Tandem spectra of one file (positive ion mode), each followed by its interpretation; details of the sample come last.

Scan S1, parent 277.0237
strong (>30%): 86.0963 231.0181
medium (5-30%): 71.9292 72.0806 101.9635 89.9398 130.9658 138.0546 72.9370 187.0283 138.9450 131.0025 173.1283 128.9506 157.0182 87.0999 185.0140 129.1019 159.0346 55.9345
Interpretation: Precursor loses CH2O2 to 231.0181. By mass alone: 72.0806 C4H10N+. Elutes at 1.2 min.

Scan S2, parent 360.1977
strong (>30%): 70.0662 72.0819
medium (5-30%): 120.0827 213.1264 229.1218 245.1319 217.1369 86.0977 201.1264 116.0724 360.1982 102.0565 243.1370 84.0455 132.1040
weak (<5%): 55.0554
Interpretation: Ion formula probably C16H30N3O4S+. This scan alone may not settle the call. Elutes at 3.9 min.

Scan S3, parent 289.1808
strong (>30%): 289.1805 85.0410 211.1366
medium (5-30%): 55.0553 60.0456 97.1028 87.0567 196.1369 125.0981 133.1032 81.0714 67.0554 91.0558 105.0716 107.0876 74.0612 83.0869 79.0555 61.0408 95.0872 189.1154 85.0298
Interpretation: Ion formula probably C18H25O3+. This spectrum alone may not be enough to confirm it. Some main peaks are unassigned, so the spectrum may be mixed. Elutes at 4.1 min.

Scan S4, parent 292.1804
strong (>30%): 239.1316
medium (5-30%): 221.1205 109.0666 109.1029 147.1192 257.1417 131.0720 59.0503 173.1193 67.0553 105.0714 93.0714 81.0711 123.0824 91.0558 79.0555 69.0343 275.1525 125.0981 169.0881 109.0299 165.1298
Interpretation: Precursor loses H2O + NH3 to 257.1417. By mass alone: 69.0343 C4H5O+. Elutes at 4.3 min.

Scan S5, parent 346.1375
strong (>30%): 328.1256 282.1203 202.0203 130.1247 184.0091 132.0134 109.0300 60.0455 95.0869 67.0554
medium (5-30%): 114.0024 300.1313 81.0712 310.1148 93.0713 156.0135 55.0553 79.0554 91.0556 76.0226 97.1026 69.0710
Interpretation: Precursor loses H2O to 328.1256, 2 H2O to 310.1148, CH2O2 to 300.1313, CH2O2 + H2O to 282.1203. Elutes at 4.8 min.

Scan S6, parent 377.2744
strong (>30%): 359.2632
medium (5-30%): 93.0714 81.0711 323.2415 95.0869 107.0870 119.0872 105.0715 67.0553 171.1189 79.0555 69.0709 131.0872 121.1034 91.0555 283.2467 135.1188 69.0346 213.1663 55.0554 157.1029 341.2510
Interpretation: Precursor loses H2O to 359.2632, 3 H2O to 323.2415. By mass alone: 69.0709 C5H9+. Tentative formulas, best first: C20H41O4S+ (35% of fragment height). Elutes at 6.3 min.

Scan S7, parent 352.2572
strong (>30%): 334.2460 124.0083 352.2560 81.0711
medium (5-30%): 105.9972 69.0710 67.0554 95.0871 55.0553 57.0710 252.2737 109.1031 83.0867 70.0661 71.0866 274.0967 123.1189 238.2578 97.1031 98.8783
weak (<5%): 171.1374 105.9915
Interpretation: Precursor loses H2O to 334.2460. By mass alone: 70.0661 C4H8N+. Elutes at 7.1 min.

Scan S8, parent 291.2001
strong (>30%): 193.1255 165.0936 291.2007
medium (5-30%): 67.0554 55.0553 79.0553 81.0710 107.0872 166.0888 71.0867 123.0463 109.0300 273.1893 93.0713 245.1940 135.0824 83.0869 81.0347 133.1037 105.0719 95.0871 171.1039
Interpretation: Precursor loses H2O to 273.1893, CH2O2 to 245.1940. Tentative formulas, best first: C15H31O3S+ (40% of fragment height). Elutes at 7.3 min.

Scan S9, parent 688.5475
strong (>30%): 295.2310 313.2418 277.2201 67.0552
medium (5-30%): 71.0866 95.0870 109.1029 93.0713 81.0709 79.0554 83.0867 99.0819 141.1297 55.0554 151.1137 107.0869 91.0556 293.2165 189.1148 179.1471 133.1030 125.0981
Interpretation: By mass alone: 67.0552 C5H7+. Elutes at 7.3 min.

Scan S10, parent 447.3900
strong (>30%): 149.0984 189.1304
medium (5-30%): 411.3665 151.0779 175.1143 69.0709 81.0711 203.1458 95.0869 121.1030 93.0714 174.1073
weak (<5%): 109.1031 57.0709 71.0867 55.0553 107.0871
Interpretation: Precursor loses 2 H2O to 411.3665. By mass alone: 69.0709 C5H9+. Elutes at 7.3 min.

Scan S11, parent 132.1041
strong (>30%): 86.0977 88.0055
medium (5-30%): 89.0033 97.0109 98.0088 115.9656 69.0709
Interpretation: Precursor loses CH2O2 to 86.0977. By mass alone: 69.0709 C5H9+. Elutes at 7.5 min.

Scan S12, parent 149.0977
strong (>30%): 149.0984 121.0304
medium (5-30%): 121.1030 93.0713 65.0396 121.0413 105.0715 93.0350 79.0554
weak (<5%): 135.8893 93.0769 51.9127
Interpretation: Precursor loses CO to 121.1030, C4H8 to 93.0350. Elutes at 7.8 min.

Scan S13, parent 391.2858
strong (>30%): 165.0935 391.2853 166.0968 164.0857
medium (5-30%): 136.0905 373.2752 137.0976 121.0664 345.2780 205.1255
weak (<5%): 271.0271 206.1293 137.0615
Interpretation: Ion formula probably C24H39O4+. Some main peaks are unassigned, so the spectrum may be mixed. Elutes at 8.0 min.

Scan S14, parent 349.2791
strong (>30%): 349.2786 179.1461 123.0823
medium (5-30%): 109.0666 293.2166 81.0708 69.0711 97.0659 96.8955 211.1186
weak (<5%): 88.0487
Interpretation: Precursor loses C4H8 to 293.2166. By mass alone: 81.0708 C6H9+. Elutes at 8.0 min.

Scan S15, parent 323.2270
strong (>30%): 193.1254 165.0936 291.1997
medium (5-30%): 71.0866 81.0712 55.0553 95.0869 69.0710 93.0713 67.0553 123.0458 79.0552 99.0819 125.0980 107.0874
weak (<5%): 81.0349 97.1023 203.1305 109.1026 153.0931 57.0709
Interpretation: Precursor loses CH4O to 291.1997. By mass alone: 79.0552 C6H7+. Elutes at 8.1 min.

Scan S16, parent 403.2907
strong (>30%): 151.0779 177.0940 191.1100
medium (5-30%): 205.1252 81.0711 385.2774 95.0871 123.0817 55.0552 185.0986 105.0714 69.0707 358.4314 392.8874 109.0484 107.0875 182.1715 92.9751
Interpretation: By mass alone: 109.0484 C3H9O4+, 69.0707 C5H9+, 55.0552 C4H7+. Elutes at 8.3 min.

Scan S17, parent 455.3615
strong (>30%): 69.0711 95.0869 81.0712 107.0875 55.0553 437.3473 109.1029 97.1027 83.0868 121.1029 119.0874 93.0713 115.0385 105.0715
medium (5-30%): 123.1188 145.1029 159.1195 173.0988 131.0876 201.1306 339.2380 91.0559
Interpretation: By mass alone: 115.0385 C5H7O3+. Elutes at 8.3 min.

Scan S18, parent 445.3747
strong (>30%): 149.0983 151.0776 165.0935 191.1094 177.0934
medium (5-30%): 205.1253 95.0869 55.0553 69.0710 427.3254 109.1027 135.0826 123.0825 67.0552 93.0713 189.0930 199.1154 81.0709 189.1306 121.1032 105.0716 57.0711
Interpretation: By mass alone: 81.0709 C6H9+, 67.0552 C5H7+. Elutes at 8.4 min.

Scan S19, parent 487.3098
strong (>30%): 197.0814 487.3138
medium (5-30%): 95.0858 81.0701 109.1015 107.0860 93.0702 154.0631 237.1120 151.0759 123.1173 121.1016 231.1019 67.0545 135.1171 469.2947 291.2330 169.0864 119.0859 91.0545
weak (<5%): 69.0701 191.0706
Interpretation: By mass alone: 135.1171 C10H15+, 123.1173 C9H15+, 121.1016 C9H13+, 119.0859 C9H11+, 109.1015 C8H13+, 107.0860 C8H11+, 95.0858 C7H11+, 93.0702 C7H9+, 91.0545 C7H7+, 81.0701 C6H9+, 67.0545 C5H7+. Tentative formulas, best first: C26H47O6S+ (96% of fragment height); C22H47O11+ (96% of fragment height). Elutes at 8.5 min.

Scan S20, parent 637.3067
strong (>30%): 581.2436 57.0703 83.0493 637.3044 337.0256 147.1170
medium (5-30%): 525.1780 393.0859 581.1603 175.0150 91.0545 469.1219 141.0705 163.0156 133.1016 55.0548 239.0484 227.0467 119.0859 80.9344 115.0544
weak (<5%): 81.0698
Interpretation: Ion formula probably C33H51O8P2+. Elutes at 8.6 min.
Fragment ions: m/z 55.0548 C4H7+; m/z 57.0703 C4H9+; m/z 81.0698 C6H9+; m/z 83.0493 C5H7O+; m/z 91.0545 C7H7+; m/z 115.0544 C9H7+; m/z 119.0859 C9H11+; m/z 133.1016 C10H13+; m/z 141.0705 C11H9+; m/z 147.1170 C11H15+; m/z 163.0156 C5H8O4P+; m/z 175.0150 C6H8O4P+; m/z 227.0467 C10H12O4P+; m/z 393.0859 C15H23O8P2+; m/z 525.1780 C25H35O8P2+ (loss of C8H16); m/z 581.2436 C29H43O8P2+ (loss of C4H8); m/z 637.3044 C33H51O8P2+ (precursor)
Candidates for C33H50O8P2 [M+H]+, with the chance of each: CC(C)(C)c1ccc(OP2(=O)OCC3(CO2)COP(=O)(Oc2ccc(C(C)(C)C)cc2C(C)(C)C)OC3)c(C(C)(C)C)c1 (49%); other (51%)

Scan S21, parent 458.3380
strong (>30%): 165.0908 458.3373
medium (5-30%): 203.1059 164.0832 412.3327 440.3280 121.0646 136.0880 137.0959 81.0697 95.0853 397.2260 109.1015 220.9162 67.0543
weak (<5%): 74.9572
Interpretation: Precursor loses H2O to 440.3280, CH2O2 to 412.3327. Tentative formulas, best first: C27H44N3O3+ (88% of fragment height); C25H49NO4P+ (88% of fragment height). If right, neutral C27H43N3O3, [M+H]+. If C27H44N3O3+: fragments: 440.3280 C27H42N3O2+, 412.3327 C26H42N3O+, 203.1059 C13H15O2+, 165.0908 C10H13O2+, 137.0959 C9H13O+, 121.0646 C8H9O+, 109.1015 C8H13+, 95.0853 C7H11+, 81.0697 C6H9+, 67.0543 C5H7+. Elutes at 9.1 min.

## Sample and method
Organism or sample type: Mus musculus
Acquired on: Q Exactive
Study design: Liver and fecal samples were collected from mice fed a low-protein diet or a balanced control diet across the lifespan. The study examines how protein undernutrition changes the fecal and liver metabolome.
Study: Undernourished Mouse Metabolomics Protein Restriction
